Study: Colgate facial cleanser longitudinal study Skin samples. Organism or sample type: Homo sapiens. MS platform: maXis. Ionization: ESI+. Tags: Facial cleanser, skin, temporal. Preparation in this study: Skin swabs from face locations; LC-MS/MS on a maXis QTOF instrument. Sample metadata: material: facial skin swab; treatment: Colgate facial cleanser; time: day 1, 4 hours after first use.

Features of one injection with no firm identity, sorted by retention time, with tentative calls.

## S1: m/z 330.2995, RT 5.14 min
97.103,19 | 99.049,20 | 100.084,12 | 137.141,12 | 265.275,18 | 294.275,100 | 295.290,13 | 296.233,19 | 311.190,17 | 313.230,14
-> Tentative composition C19H40NO3+.

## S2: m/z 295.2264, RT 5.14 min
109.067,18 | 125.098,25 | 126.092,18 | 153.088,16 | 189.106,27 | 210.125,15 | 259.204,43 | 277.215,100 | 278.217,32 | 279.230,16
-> Ion formula C18H31O3+; adduct and structure open.

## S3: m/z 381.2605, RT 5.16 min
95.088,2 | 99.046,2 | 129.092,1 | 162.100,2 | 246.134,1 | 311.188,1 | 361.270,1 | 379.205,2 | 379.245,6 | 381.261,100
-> Tentative composition C22H37O5+. This scan alone may not settle the call.

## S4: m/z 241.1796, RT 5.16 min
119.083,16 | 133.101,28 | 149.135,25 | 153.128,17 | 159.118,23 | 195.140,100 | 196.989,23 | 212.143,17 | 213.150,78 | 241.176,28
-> Tentative composition C14H25O3+.

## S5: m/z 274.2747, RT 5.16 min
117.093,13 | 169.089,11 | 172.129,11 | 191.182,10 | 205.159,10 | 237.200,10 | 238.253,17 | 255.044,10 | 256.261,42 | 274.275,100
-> Tentative composition C16H36NO2+.

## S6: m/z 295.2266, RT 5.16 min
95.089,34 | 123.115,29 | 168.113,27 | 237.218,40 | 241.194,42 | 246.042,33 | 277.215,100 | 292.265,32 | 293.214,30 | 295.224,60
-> Ion formula C18H31O3+; adduct and structure open.

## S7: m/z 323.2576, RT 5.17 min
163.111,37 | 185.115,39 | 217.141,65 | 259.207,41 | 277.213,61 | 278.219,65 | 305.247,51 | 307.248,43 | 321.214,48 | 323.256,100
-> C20H35O3+; most likely C20H34O3 as [M+H]+. No structure assigned. Some main peaks are unassigned, so the spectrum may be mixed.

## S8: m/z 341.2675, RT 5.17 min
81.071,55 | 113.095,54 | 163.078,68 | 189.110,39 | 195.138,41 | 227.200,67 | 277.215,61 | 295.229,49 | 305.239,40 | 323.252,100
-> Tentative composition C20H37O4+. Some main peaks are unassigned, so the spectrum may be mixed.

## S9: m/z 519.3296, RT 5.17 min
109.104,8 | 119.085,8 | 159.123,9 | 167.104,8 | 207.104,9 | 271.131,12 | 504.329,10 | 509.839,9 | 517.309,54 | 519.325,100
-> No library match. No confident formula. Fragments with one fitting formula: 159.123 C6H15N4O+.

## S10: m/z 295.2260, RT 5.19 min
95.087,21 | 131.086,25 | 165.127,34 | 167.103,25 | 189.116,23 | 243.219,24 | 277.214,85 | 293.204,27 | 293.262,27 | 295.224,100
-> Ion formula C18H31O3+; adduct and structure open.

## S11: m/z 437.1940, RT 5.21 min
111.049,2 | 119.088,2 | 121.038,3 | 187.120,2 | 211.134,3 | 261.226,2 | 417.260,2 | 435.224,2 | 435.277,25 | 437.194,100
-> Tentative composition C24H30NaO6+. This scan alone may not settle the call.

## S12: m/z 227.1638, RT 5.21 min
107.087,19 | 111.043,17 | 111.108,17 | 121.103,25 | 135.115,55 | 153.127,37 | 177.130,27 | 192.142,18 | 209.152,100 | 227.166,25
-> C13H23O3+; most likely C13H22O3 as [M+H]+. No structure assigned.
Candidates for C13H22O3 [M+H]+, with the chance of each: Methyl dihydrojasmonate, CCCCCC1C(=O)CCC1CC(=O)OC (0.21); Trihomononactic acid lactone, CCCC1OC(=O)C(C)C2CCC(O2)C1C (0.08); none of these (0.71)
Peak formulas, by exact mass: 227.166: C13H23O3+ precursor; 209.152: C13H21O2+; 153.127: C10H17O+; 135.115: C10H15+; 111.043: C6H7O2+

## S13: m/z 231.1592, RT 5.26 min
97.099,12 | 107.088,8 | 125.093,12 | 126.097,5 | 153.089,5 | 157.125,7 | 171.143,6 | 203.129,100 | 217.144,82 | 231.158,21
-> C12H23O4+; most likely C12H22O4 as [M+H]+. No structure assigned. This scan alone may not settle the call.
Candidates for C12H22O4 [M+H]+, with the chance of each: 9-O-ethyl 1-O-methyl nonanedioate, CCOC(=O)CCCCCCCC(=O)OC (0.33); ethyl 8-acetyloxyoctanoate, CCOC(=O)CCCCCCCOC(C)=O (0.08); ethyl 5-acetyloxyoctanoate, CCCC(CCCC(=O)OCC)OC(C)=O (0.07); none of these (0.52)
Peak formulas, by exact mass: 231.158: C12H23O4+ precursor; 217.144: C11H21O4+; 203.129: C10H19O4+

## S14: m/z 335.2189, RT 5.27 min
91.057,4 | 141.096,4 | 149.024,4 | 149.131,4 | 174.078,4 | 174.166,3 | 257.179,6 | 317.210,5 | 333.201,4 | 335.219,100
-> Tentative composition C18H32NaO4+. This scan alone may not settle the call.

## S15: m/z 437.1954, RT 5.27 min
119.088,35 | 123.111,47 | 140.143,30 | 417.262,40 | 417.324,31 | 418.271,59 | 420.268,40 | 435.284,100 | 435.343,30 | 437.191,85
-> Tentative composition C24H30NaO6+. This scan alone may not settle the call. Some main peaks are unassigned, so the spectrum may be mixed.

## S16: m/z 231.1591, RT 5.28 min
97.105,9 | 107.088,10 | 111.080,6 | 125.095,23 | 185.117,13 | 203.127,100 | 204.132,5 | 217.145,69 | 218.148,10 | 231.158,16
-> [M+H]+ of C12H22O4; best candidate, uncertain: 9-O-ethyl 1-O-methyl nonanedioate, CCOC(=O)CCCCCCCC(=O)OC. Likely class: Fatty Acyls.
Candidates for C12H22O4 [M+H]+, with the chance of each: 9-O-ethyl 1-O-methyl nonanedioate, CCOC(=O)CCCCCCCC(=O)OC (0.63); none of these (0.37)
Peak formulas, by exact mass: 231.158: C12H23O4+ precursor; 217.145: C11H21O4+; 203.127: C10H19O4+; 185.117: C10H17O3+; 125.095: C8H13O+; 111.080: C7H11O+

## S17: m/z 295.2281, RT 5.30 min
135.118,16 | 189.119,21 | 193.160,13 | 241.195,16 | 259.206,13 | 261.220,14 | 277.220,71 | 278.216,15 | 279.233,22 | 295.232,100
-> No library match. No confident formula. Precursor loses 2 H2O to 259.206, 3 H2O to 241.195.

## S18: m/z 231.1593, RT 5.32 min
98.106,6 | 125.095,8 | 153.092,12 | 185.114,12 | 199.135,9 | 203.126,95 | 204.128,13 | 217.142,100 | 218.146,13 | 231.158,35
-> Tentative composition C12H23O4+. This scan alone may not settle the call.
Candidates for C12H22O4 [M+H]+, with the chance of each: 9-O-ethyl 1-O-methyl nonanedioate, CCOC(=O)CCCCCCCC(=O)OC (0.13); ethyl 5-acetyloxyoctanoate, CCCC(CCCC(=O)OCC)OC(C)=O (0.04); none of these (0.83)
Peak formulas, by exact mass: 231.158: C12H23O4+ precursor; 217.142: C11H21O4+; 203.126: C10H19O4+; 153.092: C9H13O2+; 125.095: C8H13O+

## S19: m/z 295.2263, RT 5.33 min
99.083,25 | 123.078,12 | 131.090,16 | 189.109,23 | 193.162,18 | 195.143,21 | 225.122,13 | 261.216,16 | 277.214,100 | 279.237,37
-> Ion formula C18H31O3+; adduct and structure open. Some main peaks are unassigned, so the spectrum may be mixed.

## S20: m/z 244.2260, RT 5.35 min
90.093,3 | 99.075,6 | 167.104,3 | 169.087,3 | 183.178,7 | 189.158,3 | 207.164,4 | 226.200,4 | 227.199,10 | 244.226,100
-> Tentative composition C14H30NO2+.

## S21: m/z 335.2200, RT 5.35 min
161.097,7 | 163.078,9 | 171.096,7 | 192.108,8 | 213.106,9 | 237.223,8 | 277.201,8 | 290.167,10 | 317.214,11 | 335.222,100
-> Ion formula C20H31O4+; adduct and structure open. This scan alone may not settle the call.

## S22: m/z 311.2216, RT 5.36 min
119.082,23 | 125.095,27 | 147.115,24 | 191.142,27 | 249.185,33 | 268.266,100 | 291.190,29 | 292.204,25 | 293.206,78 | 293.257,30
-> Tentative composition C18H31O4+. Some main peaks are unassigned, so the spectrum may be mixed.

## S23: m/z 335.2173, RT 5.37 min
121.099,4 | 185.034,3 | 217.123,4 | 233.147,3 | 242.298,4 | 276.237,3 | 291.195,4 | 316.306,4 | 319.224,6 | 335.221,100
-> Tentative composition C18H32NaO4+. This scan alone may not settle the call.

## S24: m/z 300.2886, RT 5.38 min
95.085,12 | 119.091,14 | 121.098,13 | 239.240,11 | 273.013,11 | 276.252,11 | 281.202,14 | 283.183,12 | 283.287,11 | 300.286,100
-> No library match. No confident formula. Fragments with one fitting formula: 95.085 C7H11+.

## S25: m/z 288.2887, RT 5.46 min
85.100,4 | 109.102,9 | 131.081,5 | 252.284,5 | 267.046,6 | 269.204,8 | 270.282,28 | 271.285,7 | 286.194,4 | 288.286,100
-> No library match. No confident formula. Fragments with one fitting formula: 85.100 C6H13+.

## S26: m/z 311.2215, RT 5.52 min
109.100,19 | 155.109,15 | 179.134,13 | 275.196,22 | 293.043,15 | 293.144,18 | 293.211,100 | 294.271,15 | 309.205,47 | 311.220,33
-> C18H31O4+; most likely C18H30O4 as [M+H]+. No structure assigned.

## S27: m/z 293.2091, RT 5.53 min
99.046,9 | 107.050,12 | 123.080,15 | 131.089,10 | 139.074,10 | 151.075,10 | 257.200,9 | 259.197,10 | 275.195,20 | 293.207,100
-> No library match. No confident formula.

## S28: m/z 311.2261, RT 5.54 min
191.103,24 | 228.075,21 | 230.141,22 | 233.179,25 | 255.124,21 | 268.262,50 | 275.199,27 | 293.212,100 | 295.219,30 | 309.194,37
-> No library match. No confident formula. Precursor loses C6H6 to 233.179.

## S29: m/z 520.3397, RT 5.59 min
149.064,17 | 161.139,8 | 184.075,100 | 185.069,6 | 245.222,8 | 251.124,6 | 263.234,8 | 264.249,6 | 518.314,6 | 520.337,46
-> Probably LPC 18:2, C26H50NO7P, as [M+H]+.
Peak formulas, by exact mass: 520.337: C26H51NO7P+ precursor; 263.234: C18H31O+

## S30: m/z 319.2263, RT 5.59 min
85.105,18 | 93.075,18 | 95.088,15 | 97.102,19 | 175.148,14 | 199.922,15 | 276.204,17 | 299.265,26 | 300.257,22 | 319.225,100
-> Tentative composition C20H31O3+. Some main peaks are unassigned, so the spectrum may be mixed.
